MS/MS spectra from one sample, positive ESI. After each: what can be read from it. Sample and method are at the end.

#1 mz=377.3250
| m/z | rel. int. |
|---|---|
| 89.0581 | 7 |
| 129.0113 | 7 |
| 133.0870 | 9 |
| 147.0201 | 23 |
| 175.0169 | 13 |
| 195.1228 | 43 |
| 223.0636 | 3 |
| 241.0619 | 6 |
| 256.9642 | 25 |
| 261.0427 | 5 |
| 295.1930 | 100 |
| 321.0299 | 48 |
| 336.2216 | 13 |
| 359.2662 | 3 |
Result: Best ion formula, uncertain: C21H45O5+. tR 2.2 min.

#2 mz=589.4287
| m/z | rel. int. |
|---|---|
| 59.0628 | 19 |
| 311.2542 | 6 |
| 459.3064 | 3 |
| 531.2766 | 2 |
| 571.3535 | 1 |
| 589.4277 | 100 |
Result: The ion is C30H62NaO9+. This ion alone may not settle the call. tR 2.4 min.

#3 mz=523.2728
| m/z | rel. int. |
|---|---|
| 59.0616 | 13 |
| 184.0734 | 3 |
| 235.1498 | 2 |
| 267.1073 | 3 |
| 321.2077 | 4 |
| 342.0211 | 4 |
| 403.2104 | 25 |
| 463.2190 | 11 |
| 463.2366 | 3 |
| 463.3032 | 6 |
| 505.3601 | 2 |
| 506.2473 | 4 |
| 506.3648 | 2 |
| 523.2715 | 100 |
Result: Precursor loses NH3 to 506.2473. No confident formula. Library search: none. tR 2.4 min.

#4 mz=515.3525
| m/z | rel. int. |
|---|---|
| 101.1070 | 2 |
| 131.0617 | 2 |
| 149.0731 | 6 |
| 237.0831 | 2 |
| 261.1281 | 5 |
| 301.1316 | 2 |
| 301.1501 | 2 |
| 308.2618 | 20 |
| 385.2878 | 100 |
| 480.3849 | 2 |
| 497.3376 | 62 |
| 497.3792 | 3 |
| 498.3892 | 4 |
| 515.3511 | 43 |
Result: Ion C27H51N2O5S+, likely [M+H]+ of C27H50N2O5S; structure open. Estimated probability 0.90. tR 2.5 min.
Candidates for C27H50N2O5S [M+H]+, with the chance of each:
  CCCCCCC=CCCCCCCCC(=O)SCCNC(=O)CCNC(=O)C(O)C(C)(C)CO (in silico) (17%)
  something else (83%)
Peak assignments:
  m/z 149.0731 C5H13N2OS+
  m/z 261.1281 C19H17O+
  m/z 385.2878 C21H41N2O2S+
  m/z 497.3376 C27H49N2O4S+ loss of H2O
  m/z 515.3511 precursor

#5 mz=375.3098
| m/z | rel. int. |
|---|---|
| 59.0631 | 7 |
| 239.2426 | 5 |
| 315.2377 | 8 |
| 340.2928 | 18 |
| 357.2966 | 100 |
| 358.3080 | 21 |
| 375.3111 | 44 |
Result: The ion is C21H43O5+. A better scan would help confirm this. tR 2.5 min.

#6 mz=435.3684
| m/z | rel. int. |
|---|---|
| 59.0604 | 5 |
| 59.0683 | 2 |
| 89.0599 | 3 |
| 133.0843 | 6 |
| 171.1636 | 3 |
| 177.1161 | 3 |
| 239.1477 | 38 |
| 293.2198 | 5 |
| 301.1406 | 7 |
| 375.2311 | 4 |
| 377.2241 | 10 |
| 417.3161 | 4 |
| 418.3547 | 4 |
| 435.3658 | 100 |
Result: Ion C24H51O6+, likely [M+H]+ of C24H50O6; structure open. tR 2.5 min.

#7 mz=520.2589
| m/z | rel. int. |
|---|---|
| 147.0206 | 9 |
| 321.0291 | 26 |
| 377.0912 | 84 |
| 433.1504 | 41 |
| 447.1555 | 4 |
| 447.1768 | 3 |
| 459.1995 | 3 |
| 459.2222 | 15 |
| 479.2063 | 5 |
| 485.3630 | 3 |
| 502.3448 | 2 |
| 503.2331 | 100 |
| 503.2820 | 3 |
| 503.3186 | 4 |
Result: Precursor loses NH3 to 503.2331. No confident formula. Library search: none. tR 2.5 min.

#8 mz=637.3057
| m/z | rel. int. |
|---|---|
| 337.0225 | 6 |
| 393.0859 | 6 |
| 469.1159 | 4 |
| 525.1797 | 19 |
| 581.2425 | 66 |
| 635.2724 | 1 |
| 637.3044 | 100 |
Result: Best ion formula, uncertain: C33H51O8P2+. This ion alone may not settle the call. Estimated probability 0.75. tR 2.5 min.
Peak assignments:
  m/z 337.0225 C11H15O8P2+
  m/z 393.0859 C15H23O8P2+
  m/z 469.1159 C21H27O8P2+
  m/z 525.1797 C25H35O8P2+
  m/z 581.2425 C29H43O8P2+ loss of C4H8
  m/z 637.3044 precursor

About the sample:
This injection: run type: pooled QC; method: positive mode
Dataset: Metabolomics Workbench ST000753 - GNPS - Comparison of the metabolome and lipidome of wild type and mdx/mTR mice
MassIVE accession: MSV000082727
